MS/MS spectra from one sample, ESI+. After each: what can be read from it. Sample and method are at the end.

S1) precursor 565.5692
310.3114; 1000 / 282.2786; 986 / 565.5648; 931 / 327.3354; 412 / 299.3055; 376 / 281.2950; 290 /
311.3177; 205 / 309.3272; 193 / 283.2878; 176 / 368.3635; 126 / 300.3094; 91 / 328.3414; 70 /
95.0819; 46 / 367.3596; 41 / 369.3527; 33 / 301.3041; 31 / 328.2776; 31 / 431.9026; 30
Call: [M+H]+ of C36H72N2O2; probably N-[2-(hexadecanoylamino)ethyl]octadecanamide, CCCCCCCCCCCCCCCCCC(=O)NCCNC(=O)CCCCCCCCCCCCCCC or a near isomer. RT 476 s.
Possible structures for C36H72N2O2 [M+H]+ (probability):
N-[2-(hexadecanoylamino)ethyl]octadecanamide, CCCCCCCCCCCCCCCCCC(=O)NCCNC(=O)CCCCCCCCCCCCCCC: 0.72
something else: 0.28
Peak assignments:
281.2950 = C18H37N2+
282.2786 = C18H36NO+
299.3055 = C18H39N2O+
309.3272 = C20H41N2+
310.3114 = C20H40NO+
327.3354 = C20H43N2O+
565.5648 = C36H73N2O2+ precursor

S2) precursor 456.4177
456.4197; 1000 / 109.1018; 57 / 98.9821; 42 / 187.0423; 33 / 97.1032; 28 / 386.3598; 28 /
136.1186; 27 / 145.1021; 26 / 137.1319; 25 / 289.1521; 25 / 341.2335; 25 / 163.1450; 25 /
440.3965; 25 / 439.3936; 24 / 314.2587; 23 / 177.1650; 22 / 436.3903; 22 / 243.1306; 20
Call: Ion formula probably C31H54NO+. This scan alone may not settle the call. RT 476 s.

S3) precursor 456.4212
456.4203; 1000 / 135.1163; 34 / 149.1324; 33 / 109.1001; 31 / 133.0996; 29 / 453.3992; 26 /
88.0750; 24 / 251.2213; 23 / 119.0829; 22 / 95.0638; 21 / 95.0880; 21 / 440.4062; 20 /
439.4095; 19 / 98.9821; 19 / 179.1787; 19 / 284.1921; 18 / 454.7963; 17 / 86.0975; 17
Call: Ion formula probably C31H54NO+. This scan alone may not settle the call. RT 483 s.

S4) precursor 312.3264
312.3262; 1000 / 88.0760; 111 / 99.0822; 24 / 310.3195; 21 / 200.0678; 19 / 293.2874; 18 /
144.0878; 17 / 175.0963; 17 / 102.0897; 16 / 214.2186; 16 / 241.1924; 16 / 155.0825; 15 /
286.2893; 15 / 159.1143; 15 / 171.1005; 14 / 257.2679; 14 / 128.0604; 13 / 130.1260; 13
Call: Ion C20H42NO+, likely [M+H]+ of C20H41NO; structure open. RT 445 s.

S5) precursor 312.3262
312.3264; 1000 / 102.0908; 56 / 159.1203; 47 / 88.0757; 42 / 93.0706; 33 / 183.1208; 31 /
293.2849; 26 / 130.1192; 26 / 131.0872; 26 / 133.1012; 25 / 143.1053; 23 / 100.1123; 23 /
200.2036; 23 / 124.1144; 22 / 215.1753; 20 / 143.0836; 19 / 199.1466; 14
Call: Ion C20H42NO+, likely [M+H]+ of C20H41NO; structure open. RT 443 s.

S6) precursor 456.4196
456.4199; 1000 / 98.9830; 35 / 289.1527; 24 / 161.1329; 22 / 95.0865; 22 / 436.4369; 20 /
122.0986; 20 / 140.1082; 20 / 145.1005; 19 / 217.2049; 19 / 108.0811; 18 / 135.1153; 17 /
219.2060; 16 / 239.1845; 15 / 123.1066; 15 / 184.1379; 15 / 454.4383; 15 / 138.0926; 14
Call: Ion formula probably C31H54NO+. This scan alone may not settle the call. RT 479 s.

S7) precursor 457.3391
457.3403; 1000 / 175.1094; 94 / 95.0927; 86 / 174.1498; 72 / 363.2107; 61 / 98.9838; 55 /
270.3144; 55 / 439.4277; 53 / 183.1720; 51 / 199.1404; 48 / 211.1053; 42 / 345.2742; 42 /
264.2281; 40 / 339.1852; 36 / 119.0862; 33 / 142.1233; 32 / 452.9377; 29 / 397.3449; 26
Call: Fragments with one fitting formula: 142.1233 C8H16NO+, 119.0862 C9H11+. RT 464 s.

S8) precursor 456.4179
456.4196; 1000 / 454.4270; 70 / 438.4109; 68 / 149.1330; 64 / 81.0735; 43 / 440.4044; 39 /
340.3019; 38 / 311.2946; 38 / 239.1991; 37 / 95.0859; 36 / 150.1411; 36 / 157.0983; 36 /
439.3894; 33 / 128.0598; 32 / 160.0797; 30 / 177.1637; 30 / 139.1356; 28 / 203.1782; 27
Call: Ion formula probably C31H54NO+. This scan alone may not settle the call. RT 475 s.

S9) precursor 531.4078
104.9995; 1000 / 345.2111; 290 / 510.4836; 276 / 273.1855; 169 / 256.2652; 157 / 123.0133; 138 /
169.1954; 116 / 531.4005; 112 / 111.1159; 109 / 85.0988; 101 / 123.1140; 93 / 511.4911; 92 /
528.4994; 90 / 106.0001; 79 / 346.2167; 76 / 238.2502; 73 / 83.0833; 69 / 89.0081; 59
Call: [M+H]+ of C30H58O5S; probably CCCCCCCCCCCCOC(=O)CCSCCC(=O)OCCCCCCC(O)CCCCC or a near isomer. Likely class: Carboxylic acids and derivatives. RT 481 s.
Possible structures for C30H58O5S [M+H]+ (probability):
CCCCCCCCCCCCOC(=O)CCSCCC(=O)OCCCCCCC(O)CCCCC: 0.15
Didodecyl 3,3'-sulphinylbispropionate, CCCCCCCCCCCCOC(=O)CC[S+]([O-])CCC(=O)OCCCCCCCCCCCC: 0.14
something else: 0.71
Peak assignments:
104.9995 = C3H5O2S+
111.1159 = C8H15+
169.1954 = C12H25+
273.1855 = C18H25O2+
345.2111 = C18H33O4S+

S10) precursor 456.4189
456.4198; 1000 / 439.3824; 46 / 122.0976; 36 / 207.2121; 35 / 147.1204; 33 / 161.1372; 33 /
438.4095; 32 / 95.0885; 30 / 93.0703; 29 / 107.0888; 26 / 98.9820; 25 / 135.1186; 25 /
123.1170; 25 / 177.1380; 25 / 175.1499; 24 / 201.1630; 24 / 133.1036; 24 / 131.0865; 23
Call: Ion formula probably C31H54NO+. RT 481 s.

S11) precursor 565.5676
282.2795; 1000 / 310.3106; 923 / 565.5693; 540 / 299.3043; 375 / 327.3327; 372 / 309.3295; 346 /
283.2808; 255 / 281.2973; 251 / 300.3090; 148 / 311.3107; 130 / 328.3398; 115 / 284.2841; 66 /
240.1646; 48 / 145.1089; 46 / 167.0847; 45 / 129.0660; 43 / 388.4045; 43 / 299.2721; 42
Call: [M+H]+ of C36H72N2O2; probably N-[2-(hexadecanoylamino)ethyl]octadecanamide, CCCCCCCCCCCCCCCCCC(=O)NCCNC(=O)CCCCCCCCCCCCCCC or a near isomer. Likely class: Fatty Acyls. This scan alone may not settle the call. RT 473 s.
Possible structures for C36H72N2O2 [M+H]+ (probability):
N-[2-(hexadecanoylamino)ethyl]octadecanamide, CCCCCCCCCCCCCCCCCC(=O)NCCNC(=O)CCCCCCCCCCCCCCC: 0.73
something else: 0.27
Peak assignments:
129.0660 = C5H9N2O2+
282.2795 = C18H36NO+
299.2721 = C22H35+
299.3043 = C18H39N2O+
310.3106 = C20H40NO+
565.5693 = C36H73N2O2+ precursor

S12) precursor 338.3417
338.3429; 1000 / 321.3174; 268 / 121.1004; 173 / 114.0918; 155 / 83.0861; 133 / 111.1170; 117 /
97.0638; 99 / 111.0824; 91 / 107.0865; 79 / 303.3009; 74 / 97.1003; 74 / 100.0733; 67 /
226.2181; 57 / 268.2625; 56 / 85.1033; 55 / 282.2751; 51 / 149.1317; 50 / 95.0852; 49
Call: Tentatively the lipid FA 22:1 amide (C22H43NO, [M+H]+). RT 441 s.

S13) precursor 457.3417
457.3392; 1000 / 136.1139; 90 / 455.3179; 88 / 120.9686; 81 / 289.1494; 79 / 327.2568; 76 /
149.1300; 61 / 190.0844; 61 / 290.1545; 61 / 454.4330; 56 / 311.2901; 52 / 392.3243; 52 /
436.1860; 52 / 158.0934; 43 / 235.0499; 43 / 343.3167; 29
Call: Ion formula probably C24H51NaO4P+. This ion alone may not settle the call. RT 459 s.

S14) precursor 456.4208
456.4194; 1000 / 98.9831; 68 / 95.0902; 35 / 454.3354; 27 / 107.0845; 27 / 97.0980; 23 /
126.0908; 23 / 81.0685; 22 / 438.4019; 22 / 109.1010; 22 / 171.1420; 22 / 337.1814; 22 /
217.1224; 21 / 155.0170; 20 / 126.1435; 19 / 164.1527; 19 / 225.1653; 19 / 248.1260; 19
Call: Ion formula probably C31H54NO+. This scan alone may not settle the call. RT 478 s.

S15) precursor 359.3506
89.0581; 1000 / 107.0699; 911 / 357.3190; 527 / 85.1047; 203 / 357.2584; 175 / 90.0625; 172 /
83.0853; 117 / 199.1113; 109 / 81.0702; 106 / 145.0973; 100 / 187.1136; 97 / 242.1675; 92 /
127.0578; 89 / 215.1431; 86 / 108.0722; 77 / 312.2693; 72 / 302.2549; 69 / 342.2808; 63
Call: Ion formula probably C22H47O3+. This scan alone may not settle the call. Some main peaks are unassigned, so the spectrum may be mixed. RT 452 s.

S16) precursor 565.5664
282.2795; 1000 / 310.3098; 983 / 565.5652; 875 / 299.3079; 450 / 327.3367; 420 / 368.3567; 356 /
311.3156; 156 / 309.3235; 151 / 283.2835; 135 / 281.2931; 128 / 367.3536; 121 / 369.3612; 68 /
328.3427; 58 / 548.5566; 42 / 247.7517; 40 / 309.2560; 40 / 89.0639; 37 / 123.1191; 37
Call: [M+H]+ of C36H72N2O2; probably N-[2-(hexadecanoylamino)ethyl]octadecanamide, CCCCCCCCCCCCCCCCCC(=O)NCCNC(=O)CCCCCCCCCCCCCCC or a near isomer. Likely class: Fatty Acyls. This scan alone may not settle the call. RT 478 s.
Possible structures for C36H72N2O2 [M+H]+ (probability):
N-[2-(hexadecanoylamino)ethyl]octadecanamide, CCCCCCCCCCCCCCCCCC(=O)NCCNC(=O)CCCCCCCCCCCCCCC: 0.73
something else: 0.27
Peak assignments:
281.2931 = C18H37N2+
282.2795 = C18H36NO+
310.3098 = C20H40NO+
327.3367 = C20H43N2O+
565.5652 = C36H73N2O2+ precursor

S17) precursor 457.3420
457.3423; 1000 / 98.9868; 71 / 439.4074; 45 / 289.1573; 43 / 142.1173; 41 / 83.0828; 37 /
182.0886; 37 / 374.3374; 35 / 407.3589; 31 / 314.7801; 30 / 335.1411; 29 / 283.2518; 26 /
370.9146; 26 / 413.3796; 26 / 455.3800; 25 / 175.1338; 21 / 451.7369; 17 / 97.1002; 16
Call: Ion formula C24H51NaO4P+; adduct and structure open. This ion alone may not settle the call. RT 463 s.

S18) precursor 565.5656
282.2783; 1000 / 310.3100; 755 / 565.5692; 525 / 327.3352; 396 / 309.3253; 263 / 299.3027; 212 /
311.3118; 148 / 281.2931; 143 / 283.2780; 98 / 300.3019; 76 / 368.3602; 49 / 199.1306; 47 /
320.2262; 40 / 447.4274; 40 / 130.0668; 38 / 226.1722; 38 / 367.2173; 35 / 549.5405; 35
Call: [M+H]+ of C36H72N2O2; probably N-[2-(hexadecanoylamino)ethyl]octadecanamide, CCCCCCCCCCCCCCCCCC(=O)NCCNC(=O)CCCCCCCCCCCCCCC or a near isomer. RT 481 s.
Possible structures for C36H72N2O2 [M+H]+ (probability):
N-[2-(hexadecanoylamino)ethyl]octadecanamide, CCCCCCCCCCCCCCCCCC(=O)NCCNC(=O)CCCCCCCCCCCCCCC: 0.71
something else: 0.29
Peak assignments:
281.2931 = C18H37N2+
282.2783 = C18H36NO+
309.3253 = C20H41N2+
310.3100 = C20H40NO+
327.3352 = C20H43N2O+
565.5692 = C36H73N2O2+ precursor

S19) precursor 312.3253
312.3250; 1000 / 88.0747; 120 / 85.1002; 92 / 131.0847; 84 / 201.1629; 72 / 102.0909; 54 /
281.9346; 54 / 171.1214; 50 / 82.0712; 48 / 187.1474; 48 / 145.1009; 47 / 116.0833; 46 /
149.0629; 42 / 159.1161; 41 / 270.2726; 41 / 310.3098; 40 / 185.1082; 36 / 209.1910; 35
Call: Ion C20H42NO+, likely [M+H]+ of C20H41NO; structure open. RT 442 s.

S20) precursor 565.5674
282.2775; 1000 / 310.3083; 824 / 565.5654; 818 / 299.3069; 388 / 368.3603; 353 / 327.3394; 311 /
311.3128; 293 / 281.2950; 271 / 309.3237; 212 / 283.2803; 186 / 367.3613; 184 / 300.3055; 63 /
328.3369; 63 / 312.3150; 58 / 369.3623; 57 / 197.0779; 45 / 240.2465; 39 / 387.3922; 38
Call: [M+H]+ of C36H72N2O2; probably N-[2-(hexadecanoylamino)ethyl]octadecanamide, CCCCCCCCCCCCCCCCCC(=O)NCCNC(=O)CCCCCCCCCCCCCCC or a near isomer. Likely class: Fatty Acyls. This scan alone may not settle the call. RT 478 s.
Possible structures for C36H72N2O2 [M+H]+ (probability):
N-[2-(hexadecanoylamino)ethyl]octadecanamide, CCCCCCCCCCCCCCCCCC(=O)NCCNC(=O)CCCCCCCCCCCCCCC: 0.73
something else: 0.27
Peak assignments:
281.2950 = C18H37N2+
282.2775 = C18H36NO+
299.3069 = C18H39N2O+
310.3083 = C20H40NO+
565.5654 = C36H73N2O2+ precursor

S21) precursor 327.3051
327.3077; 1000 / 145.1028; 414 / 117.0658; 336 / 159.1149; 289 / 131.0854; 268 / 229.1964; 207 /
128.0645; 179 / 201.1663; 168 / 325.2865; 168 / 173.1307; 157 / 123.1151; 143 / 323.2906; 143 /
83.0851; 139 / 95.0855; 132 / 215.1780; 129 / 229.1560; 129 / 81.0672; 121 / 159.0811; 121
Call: Fragments with one fitting formula: 131.0854 C10H11+, 95.0855 C7H11+, 83.0851 C6H11+. RT 452 s.

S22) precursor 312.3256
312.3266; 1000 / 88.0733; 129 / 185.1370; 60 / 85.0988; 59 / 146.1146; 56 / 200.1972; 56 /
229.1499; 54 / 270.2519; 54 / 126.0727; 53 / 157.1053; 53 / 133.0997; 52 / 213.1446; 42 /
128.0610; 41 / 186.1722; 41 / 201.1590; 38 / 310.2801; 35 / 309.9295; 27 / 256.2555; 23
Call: Ion formula probably C20H42NO+. This scan alone may not settle the call. RT 446 s.

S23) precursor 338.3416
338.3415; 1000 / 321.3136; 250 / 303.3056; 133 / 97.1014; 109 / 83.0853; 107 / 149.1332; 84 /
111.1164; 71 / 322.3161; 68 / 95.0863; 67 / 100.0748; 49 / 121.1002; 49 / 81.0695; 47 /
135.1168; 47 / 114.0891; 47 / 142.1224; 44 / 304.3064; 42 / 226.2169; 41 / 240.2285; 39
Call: Tentatively the lipid FA 22:1 amide (C22H43NO, [M+H]+). RT 442 s.
Peak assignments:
81.0695 = C6H9+
83.0853 = C6H11+
95.0863 = C7H11+
97.1014 = C7H13+
100.0748 = C5H10NO+
111.1164 = C8H15+
121.1002 = C9H13+
135.1168 = C10H15+
142.1224 = C8H16NO+
149.1332 = C11H17+
226.2169 = C14H28NO+
303.3056 = C22H39+ loss of H2O + NH3
321.3136 = C22H41O+ loss of NH3
338.3415 = C22H44NO+ precursor

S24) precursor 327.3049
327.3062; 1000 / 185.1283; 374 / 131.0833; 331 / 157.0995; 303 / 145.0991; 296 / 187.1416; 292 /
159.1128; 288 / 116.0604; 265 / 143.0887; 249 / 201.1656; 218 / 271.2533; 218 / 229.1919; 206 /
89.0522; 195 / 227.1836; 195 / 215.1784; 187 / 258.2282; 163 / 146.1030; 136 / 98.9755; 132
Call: Ion formula probably C24H39+. This scan alone may not settle the call. Some main peaks are unassigned, so the spectrum may be mixed. RT 449 s.

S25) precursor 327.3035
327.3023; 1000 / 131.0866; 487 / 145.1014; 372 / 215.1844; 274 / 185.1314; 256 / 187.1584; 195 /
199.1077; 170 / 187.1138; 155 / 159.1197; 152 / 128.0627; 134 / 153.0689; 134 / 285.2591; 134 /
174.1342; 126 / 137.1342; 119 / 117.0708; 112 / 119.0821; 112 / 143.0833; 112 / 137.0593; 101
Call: Ion formula probably C24H39+. RT 450 s.

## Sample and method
Organism: Homo sapiens
Acquired on: maXis
Study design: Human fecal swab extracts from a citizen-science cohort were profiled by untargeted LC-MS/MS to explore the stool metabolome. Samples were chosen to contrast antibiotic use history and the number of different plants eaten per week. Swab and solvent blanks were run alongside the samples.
Extract: 90% ethanol
Material: feces (swab extract)
Data set: AMG 500 09202016
Keywords: Fecal, American Gut, Vegetarian, Carnivore
MassIVE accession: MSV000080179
